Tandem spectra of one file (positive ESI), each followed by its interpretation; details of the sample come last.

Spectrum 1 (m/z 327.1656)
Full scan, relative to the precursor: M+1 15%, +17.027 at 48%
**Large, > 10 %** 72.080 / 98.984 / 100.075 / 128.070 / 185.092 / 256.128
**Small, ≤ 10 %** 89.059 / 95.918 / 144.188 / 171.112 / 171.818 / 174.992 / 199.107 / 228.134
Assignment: No annotation. Observed at 4.0 min. Energy setting: 35.

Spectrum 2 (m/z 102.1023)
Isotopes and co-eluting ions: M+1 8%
**Large, > 10 %** 60.055 / 60.080 [C3H10N+ (loss of CH2N2)] / 85.076 [C4H9N2+ (loss of NH3)] / 102.102 [precursor]
**Small, ≤ 10 %** 58.065 / 72.080 / 74.096
Assignment: Tentatively 2-propylguanidine, CCCN=C(N)N (C4H11N3, [M+H]+). Likely class: Organonitrogen compounds. Estimated probability 0.53. Observed at 4.0 min. Energy setting: 35.
Ranked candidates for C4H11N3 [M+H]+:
2-propylguanidine, CCCN=C(N)N: 53%
something else: 47%

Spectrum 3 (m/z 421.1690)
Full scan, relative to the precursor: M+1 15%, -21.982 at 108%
**Large, > 10 %** 421.169 [precursor]
**Small, ≤ 10 %** 177.098 [C8H14N2NaO+] / 183.119 / 223.105 [C9H16N2NaO3+] / 300.190 [C14H26N3O4+] / 303.135 / 324.116 [C12H19N3NaO6+ (loss of C5H7NO)]
Assignment: C17H26N4NaO7+; most likely C17H26N4O7 as [M+Na]+. No structure assigned. Likely class: Polypeptides. Another ion of the same compound would help confirm this. Estimated probability 0.77. Observed at 4.0 min. Energy setting: 35.

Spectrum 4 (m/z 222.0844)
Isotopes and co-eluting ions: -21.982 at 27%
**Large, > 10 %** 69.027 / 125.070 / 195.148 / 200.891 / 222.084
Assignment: Ion formula C8H13N3NaO3+; adduct and structure open. Another ion of the same compound would help confirm this. Observed at 4.0 min. Energy setting: 35.

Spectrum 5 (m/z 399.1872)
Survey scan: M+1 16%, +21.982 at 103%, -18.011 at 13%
**Large, > 10 %** 70.065 [C4H8N+] / 116.070 [C5H10NO2+] / 128.070 [C6H10NO2+] / 138.967 / 156.065 [C7H10NO3+] / 173.091 [C7H13N2O3+] / 199.107 [C9H15N2O3+] / 201.123 [C9H17N2O3+] / 227.102 [C10H15N2O4+] / 284.124 [C14H20O6+•] / 296.294 / 355.737 / 381.176 [C17H25N4O6+ (loss of H2O)]
**Small, ≤ 10 %** 297.724
Assignment: C17H27N4O7+; most likely C17H26N4O7 as [M+H]+. No structure assigned. Likely class: Polypeptides. Estimated probability 0.82. Observed at 4.0 min. Energy setting: 35.

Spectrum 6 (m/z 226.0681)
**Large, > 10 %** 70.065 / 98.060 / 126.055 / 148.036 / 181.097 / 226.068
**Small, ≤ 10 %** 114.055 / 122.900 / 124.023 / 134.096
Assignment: Unassigned. The spectrum may be mixed. Observed at 4.0 min. Energy setting: 35.

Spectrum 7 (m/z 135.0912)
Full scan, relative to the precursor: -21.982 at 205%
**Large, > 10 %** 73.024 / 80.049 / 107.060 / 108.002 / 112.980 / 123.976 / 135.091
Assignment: Ion formula C8H11N2+; adduct and structure open. This scan alone may not settle the call. Observed at 4.0 min. Energy setting: 35.

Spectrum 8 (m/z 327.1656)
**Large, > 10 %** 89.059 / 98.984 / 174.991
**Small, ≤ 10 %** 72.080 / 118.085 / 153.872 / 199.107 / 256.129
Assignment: No confident match or formula. The spectrum may be mixed. Observed at 4.1 min. Energy setting: 35.

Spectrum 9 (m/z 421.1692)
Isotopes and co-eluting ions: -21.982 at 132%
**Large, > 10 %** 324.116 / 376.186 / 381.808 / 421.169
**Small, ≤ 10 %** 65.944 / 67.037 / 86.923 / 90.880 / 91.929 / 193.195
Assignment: Ion formula probably C17H26N4NaO7+. Another ion of the same compound would help confirm this. Observed at 4.1 min. Energy setting: 35.

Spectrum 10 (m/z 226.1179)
**Large, > 10 %** 58.965 / 70.065 [C4H8N+] / 98.060 [C5H8NO+] / 148.036 / 181.096 [C9H13N2O2+ (loss of CH3NO)]
Assignment: Ion formula probably C10H16N3O3+. Likely class: Carboxylic acids and derivatives. Estimated probability 0.83. Observed at 4.1 min. Energy setting: 35.
Ranked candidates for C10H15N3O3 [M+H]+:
CC1NC(=O)C2CCCN2C(=O)CNC1=O (in silico): 15%
NC(=O)C1CCC(=O)N2CCCC2C(=O)N1: 4%
something else: 81%

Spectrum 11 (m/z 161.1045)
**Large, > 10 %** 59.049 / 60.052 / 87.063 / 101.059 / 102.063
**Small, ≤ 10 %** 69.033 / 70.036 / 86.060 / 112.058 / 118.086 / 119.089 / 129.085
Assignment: No annotation. The spectrum may be mixed. Observed at 4.1 min. Energy setting: 35.

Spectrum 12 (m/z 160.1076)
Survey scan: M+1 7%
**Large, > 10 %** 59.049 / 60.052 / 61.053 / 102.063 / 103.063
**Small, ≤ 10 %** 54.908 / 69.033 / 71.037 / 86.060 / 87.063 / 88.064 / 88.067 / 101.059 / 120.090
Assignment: C6H14N3O2+; most likely C6H13N3O2 as [M+H]+. No structure assigned. Observed at 4.1 min. Energy setting: 35.

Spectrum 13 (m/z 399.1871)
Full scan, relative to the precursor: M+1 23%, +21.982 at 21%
**Large, > 10 %** 70.065 [C4H8N+] / 71.993 / 82.920 / 116.070 [C5H10NO2+] / 116.074 / 128.070 [C6H10NO2+] / 173.091 [C7H13N2O3+] / 181.030 / 227.102 [C10H15N2O4+] / 264.855 / 284.123 [C12H18N3O5+] / 333.809 / 345.345 / 367.705
Assignment: C17H27N4O7+; most likely C17H26N4O7 as [M+H]+. No structure assigned. Likely class: Polypeptides. Estimated probability 0.79. Observed at 4.1 min. Energy setting: 35.

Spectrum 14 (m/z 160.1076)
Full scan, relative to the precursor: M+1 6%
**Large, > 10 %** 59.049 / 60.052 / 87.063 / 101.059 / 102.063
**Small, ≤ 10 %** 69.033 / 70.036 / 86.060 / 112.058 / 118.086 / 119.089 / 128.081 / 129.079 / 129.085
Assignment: C6H14N3O2+; most likely C6H13N3O2 as [M+H]+. No structure assigned. Much of the strong signal is not assigned to this ion. Observed at 4.2 min. Energy setting: 35.

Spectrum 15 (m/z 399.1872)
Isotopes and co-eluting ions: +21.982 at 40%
**Large, > 10 %** 116.070 [C5H10NO2+] / 128.070 [C6H10NO2+] / 173.091 [C7H13N2O3+] / 199.107 [C9H15N2O3+] / 227.102 [C10H15N2O4+] / 260.864 / 368.285
**Small, ≤ 10 %** 125.131
Assignment: C17H27N4O7+; most likely C17H26N4O7 as [M+H]+. No structure assigned. Likely class: Polypeptides. Estimated probability 0.82. Observed at 4.2 min. Energy setting: 35.

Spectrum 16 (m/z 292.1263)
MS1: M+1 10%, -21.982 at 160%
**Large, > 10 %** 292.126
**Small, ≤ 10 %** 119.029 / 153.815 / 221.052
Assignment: Ion formula probably C12H19N3NaO4+. This scan alone may not settle the call. Observed at 4.2 min. Energy setting: 35.

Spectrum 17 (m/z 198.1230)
**Large, > 10 %** 56.937 / 59.060 [C2H7N2+] / 83.046 / 85.887 / 91.054 [C7H7+] / 93.941 / 123.127
Assignment: Ion formula probably C9H16N3O2+. Estimated probability 0.51. Observed at 4.2 min. Energy setting: 35.

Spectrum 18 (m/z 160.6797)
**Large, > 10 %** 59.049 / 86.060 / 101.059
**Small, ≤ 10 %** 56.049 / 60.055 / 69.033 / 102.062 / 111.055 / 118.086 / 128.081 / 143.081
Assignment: Unknown. The spectrum may be mixed. Observed at 4.2 min. Energy setting: 35.

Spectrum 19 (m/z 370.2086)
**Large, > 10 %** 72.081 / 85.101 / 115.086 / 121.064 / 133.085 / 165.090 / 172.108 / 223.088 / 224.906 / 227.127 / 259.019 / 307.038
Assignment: Not annotated. The spectrum may be mixed. Observed at 4.2 min. Energy setting: 35.

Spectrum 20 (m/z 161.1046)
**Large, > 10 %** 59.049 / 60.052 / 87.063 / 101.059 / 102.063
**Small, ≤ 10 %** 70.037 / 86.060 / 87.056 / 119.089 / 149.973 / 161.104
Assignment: Unknown. The spectrum may be mixed. Observed at 4.2 min. Energy setting: 35.

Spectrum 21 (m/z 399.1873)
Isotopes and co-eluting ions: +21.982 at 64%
**Large, > 10 %** 72.105 / 79.938 / 79.941 / 82.057 / 116.070 [C5H10NO2+] / 117.079 / 128.070 [C6H10NO2+] / 154.153 / 173.091 [C7H13N2O3+] / 227.102 [C10H15N2O4+] / 284.123 [C12H18N3O5+] / 373.884 / 395.810
Assignment: C17H27N4O7+; most likely C17H26N4O7 as [M+H]+. No structure assigned. Likely class: Polypeptides. Estimated probability 0.79. Observed at 4.2 min. Energy setting: 35.

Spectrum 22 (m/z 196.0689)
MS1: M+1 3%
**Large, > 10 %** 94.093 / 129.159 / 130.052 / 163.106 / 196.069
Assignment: Ion formula probably C6H11N3NaO3+. Another ion of the same compound would help confirm this. Observed at 4.2 min. Energy setting: 35.

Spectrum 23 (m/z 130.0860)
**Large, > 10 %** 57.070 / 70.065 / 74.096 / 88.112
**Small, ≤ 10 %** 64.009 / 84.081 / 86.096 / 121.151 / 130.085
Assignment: Ion formula C6H12NO2+; adduct and structure open. This scan alone may not settle the call. The spectrum may be mixed. Observed at 4.2 min. Energy setting: 35.

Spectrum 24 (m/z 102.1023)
**Large, > 10 %** 54.936 / 58.065 [C3H8N+ (loss of CH4N2)] / 60.081 [C3H10N+ (loss of CH2N2)] / 74.096 / 88.057 / 102.102 [precursor]
Assignment: C4H12N3+; most likely C4H11N3 as [M+H]+. No structure assigned. Estimated probability 0.81. The spectrum may be mixed. Observed at 4.2 min. Energy setting: 35.

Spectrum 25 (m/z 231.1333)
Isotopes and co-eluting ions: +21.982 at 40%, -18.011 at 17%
**Large, > 10 %** 84.080 [C5H10N+] / 126.091 [C7H12NO+]
**Small, ≤ 10 %** 54.978 / 113.972 / 121.092 / 128.975 / 144.055 / 189.123 [C8H17N2O3+ (loss of C2H2O)] / 224.219
Assignment: Likely N,N'-Diacetyl-lysine, CC(=O)NCCCCC(NC(C)=O)C(=O)O (C10H18N2O4, [M+H]+). Likely class: Carboxylic acids and derivatives. Estimated probability 0.77. Observed at 4.2 min. Energy setting: 35.
Ranked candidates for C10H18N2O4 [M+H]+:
N,N'-Diacetyl-lysine, CC(=O)NCCCCC(NC(C)=O)C(=O)O: 77%
something else: 23%

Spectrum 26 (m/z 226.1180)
**Large, > 10 %** 87.104 / 103.947 / 105.044 [C6H5N2+] / 106.084 / 154.954 / 181.097 [C9H13N2O2+ (loss of CH3NO)] / 209.092 [C10H13N2O3+ (loss of NH3)]
Assignment: Ion formula probably C10H16N3O3+. Estimated probability 0.74. The spectrum may be mixed. Observed at 4.2 min. Energy setting: 35.

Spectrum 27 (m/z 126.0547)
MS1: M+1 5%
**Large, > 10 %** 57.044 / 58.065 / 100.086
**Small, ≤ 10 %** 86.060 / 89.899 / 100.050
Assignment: C6H8NO2+; most likely C6H7NO2 as [M+H]+. No structure assigned. Estimated probability 0.83. Observed at 4.2 min. Energy setting: 35.
Ranked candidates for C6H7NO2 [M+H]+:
N-Ethylmaleimide, CCN1C(=O)C=CC1=O: 27%
something else: 73%

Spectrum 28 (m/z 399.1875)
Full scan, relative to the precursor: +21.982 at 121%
**Large, > 10 %** 82.018 / 113.060 / 116.070 [C5H10NO2+] / 128.070 [C6H10NO2+] / 144.887 / 173.092 [C7H13N2O3+] / 199.107 [C9H15N2O3+] / 211.144 [C11H19N2O2+] / 211.184 / 227.102 [C10H15N2O4+] / 266.177
Assignment: C17H27N4O7+; most likely C17H26N4O7 as [M+H]+. No structure assigned. Likely class: Polypeptides. Estimated probability 0.79. Observed at 4.3 min. Energy setting: 35.

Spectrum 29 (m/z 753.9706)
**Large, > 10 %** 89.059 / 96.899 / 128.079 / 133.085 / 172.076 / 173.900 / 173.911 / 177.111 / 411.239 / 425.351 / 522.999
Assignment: No annotation. The spectrum may be mixed. Observed at 4.3 min. Energy setting: 35.

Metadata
Sample origin: Homo sapiens
MS platform: Obitrap ID-X Tribrid
Study design: Human tibial bone from four body donors was sampled fresh and again after skeletonisation outdoors at several post-mortem intervals. Metabolomics and lipidomics were run to find markers that separate fresh from decomposed bone and estimate the post-mortem interval.
Decomposition stage: Fresh
Time: 2-10 days (fresh, pre-placement)
Clinical group: deceased body donor
Material: tibial bone
Method: HILIC, positive ESI, metabolomics
Study: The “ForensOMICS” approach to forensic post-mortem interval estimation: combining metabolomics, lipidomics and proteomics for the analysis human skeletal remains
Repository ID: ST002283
